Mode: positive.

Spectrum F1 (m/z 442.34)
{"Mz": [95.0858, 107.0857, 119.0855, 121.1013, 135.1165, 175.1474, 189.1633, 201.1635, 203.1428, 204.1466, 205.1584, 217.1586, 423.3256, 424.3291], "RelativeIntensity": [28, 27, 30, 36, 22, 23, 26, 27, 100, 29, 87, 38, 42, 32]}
Ion C29H45O3+, likely [M+H]+ of C29H44O3; structure open. Class: Prenol lipids. The selected precursor is its M+1 isotope peak. Retention 547 s.

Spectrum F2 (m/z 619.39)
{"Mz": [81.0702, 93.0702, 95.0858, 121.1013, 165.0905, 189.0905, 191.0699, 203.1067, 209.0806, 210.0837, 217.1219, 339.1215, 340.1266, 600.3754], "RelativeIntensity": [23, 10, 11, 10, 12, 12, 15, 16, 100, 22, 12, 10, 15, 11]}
Low-mass fragments fit 95.0858 C7H11+, 93.0702 C7H9+, 81.0702 C6H9+. No confident formula. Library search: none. Retention 548 s.

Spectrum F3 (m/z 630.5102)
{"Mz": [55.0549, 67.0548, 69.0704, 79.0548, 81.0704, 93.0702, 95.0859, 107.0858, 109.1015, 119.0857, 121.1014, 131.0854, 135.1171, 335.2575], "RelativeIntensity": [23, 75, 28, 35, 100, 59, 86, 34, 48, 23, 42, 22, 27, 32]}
Low-mass fragments fit 131.0854 C10H11+, 119.0857 C9H11+, 109.1015 C8H13+, 107.0858 C8H11+, 95.0859 C7H11+, 93.0702 C7H9+, 81.0704 C6H9+, 79.0548 C6H7+, 69.0704 C5H9+, 67.0548 C5H7+, 55.0549 C4H7+. No confident formula. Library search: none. Retention 550 s.

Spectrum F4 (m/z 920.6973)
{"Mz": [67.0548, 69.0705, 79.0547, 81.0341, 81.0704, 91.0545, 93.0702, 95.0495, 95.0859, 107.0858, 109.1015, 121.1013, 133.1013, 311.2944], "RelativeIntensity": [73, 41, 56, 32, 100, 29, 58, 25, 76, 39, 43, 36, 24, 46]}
Low-mass fragments fit 109.1015 C8H13+, 107.0858 C8H11+, 95.0859 C7H11+, 95.0495 C6H7O+, 93.0702 C7H9+, 91.0545 C7H7+, 81.0704 C6H9+, 81.0341 C5H5O+, 79.0547 C6H7+, 69.0705 C5H9+, 67.0548 C5H7+. No confident formula. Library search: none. Retention 552 s.

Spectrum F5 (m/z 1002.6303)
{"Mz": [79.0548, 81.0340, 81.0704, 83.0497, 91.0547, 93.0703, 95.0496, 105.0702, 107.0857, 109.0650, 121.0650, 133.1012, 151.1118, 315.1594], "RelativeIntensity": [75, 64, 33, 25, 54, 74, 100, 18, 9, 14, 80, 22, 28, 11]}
Low-mass fragments fit 109.0650 C7H9O+, 107.0857 C8H11+, 105.0702 C8H9+, 95.0496 C6H7O+, 93.0703 C7H9+, 91.0547 C7H7+, 83.0497 C5H7O+, 81.0704 C6H9+, 81.0340 C5H5O+, 79.0548 C6H7+. No confident formula. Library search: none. Retention 554 s.

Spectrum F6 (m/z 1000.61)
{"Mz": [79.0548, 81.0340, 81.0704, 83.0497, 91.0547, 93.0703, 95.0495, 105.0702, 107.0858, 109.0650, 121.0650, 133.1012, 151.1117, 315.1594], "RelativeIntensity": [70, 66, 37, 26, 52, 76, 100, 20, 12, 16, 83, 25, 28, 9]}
Low-mass fragments fit 107.0858 C8H11+, 105.0702 C8H9+, 95.0495 C6H7O+, 93.0703 C7H9+, 91.0547 C7H7+, 83.0497 C5H7O+, 81.0704 C6H9+, 81.0340 C5H5O+, 79.0548 C6H7+. No confident formula. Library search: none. Retention 555 s.

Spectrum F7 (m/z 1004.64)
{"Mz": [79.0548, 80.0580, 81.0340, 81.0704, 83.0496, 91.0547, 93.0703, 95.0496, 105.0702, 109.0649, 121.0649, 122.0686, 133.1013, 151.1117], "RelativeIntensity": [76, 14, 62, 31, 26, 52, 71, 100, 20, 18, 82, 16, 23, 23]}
Low-mass fragments fit 105.0702 C8H9+, 95.0496 C6H7O+, 93.0703 C7H9+, 91.0547 C7H7+, 83.0496 C5H7O+, 81.0704 C6H9+, 81.0340 C5H5O+, 79.0548 C6H7+. No confident formula. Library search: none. Retention 555 s.

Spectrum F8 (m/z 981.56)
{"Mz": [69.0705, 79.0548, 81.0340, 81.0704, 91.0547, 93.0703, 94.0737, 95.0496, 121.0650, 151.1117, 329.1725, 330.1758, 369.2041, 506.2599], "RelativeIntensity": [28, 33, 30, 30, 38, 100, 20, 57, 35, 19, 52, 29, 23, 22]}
Low-mass fragments fit 95.0496 C6H7O+, 93.0703 C7H9+, 91.0547 C7H7+, 81.0704 C6H9+, 81.0340 C5H5O+, 79.0548 C6H7+, 69.0705 C5H9+. No confident formula. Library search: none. Retention 555 s.

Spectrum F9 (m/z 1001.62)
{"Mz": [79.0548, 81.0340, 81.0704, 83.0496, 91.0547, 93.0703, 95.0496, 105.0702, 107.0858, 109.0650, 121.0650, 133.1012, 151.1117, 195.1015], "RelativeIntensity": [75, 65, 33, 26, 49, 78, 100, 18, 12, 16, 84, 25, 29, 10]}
Low-mass fragments fit 109.0650 C7H9O+, 107.0858 C8H11+, 105.0702 C8H9+, 95.0496 C6H7O+, 93.0703 C7H9+, 91.0547 C7H7+, 83.0496 C5H7O+, 81.0704 C6H9+, 81.0340 C5H5O+, 79.0548 C6H7+. No confident formula. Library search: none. Retention 555 s.

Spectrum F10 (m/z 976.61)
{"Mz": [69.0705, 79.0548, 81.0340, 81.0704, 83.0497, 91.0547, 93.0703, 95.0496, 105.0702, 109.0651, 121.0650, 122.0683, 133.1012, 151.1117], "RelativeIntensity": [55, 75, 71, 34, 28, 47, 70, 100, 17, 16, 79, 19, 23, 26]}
Low-mass fragments fit 109.0651 C7H9O+, 105.0702 C8H9+, 95.0496 C6H7O+, 93.0703 C7H9+, 91.0547 C7H7+, 83.0497 C5H7O+, 81.0704 C6H9+, 81.0340 C5H5O+, 79.0548 C6H7+, 69.0705 C5H9+. No confident formula. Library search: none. Retention 555 s.

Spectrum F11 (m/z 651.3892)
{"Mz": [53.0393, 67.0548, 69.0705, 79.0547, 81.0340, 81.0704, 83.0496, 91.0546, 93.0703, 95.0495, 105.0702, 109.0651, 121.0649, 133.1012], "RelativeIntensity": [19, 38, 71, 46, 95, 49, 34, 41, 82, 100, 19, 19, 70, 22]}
Low-mass fragments fit 109.0651 C7H9O+, 105.0702 C8H9+, 95.0495 C6H7O+, 93.0703 C7H9+, 91.0546 C7H7+, 83.0496 C5H7O+, 81.0704 C6H9+, 81.0340 C5H5O+, 79.0547 C6H7+, 69.0705 C5H9+, 67.0548 C5H7+, 53.0393 C4H5+. No confident formula. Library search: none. Retention 556 s.

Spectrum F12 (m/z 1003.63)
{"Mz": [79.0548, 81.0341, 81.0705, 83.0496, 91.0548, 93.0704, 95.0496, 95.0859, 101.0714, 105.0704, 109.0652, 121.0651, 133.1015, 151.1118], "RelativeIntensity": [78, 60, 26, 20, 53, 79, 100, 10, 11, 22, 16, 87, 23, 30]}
Low-mass fragments fit 121.0651 C8H9O+, 109.0652 C7H9O+, 105.0704 C8H9+, 101.0714 C4H9N2O+, 95.0859 C7H11+, 95.0496 C6H7O+, 93.0704 C7H9+, 91.0548 C7H7+, 83.0496 C5H7O+, 81.0705 C6H9+, 81.0341 C5H5O+, 79.0548 C6H7+. No confident formula. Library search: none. Retention 558 s.

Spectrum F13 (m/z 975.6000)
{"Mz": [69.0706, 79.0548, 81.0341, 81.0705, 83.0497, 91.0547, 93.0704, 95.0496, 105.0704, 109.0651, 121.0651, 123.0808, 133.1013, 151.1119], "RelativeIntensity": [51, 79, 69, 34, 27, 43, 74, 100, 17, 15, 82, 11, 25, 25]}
Low-mass fragments fit 123.0808 C8H11O+, 121.0651 C8H9O+, 109.0651 C7H9O+, 105.0704 C8H9+, 95.0496 C6H7O+, 93.0704 C7H9+, 91.0547 C7H7+, 83.0497 C5H7O+, 81.0705 C6H9+, 81.0341 C5H5O+, 79.0548 C6H7+, 69.0706 C5H9+. No confident formula. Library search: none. Retention 558 s.

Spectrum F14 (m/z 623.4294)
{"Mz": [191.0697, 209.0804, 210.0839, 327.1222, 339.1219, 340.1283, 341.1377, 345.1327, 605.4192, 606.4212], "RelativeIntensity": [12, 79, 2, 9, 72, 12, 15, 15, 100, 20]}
No confident formula. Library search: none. Retention 576 s.

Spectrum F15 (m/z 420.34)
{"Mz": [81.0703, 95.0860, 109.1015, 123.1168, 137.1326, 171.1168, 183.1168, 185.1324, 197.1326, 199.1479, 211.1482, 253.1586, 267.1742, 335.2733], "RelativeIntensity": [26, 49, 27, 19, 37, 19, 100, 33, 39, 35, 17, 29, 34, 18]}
Low-mass fragments fit 171.1168 C13H15+, 137.1326 C10H17+, 123.1168 C9H15+, 109.1015 C8H13+, 95.0860 C7H11+, 81.0703 C6H9+. No confident formula. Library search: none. Retention 578 s.

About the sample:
Source: Euphorbiaceae
Instrument: Q-Exactive Plus
Preparation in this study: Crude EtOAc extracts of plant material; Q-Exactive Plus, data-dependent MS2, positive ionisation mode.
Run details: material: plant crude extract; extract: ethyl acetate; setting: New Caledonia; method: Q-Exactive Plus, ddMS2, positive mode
Title: New Caledonian Euphorbiaceae part1
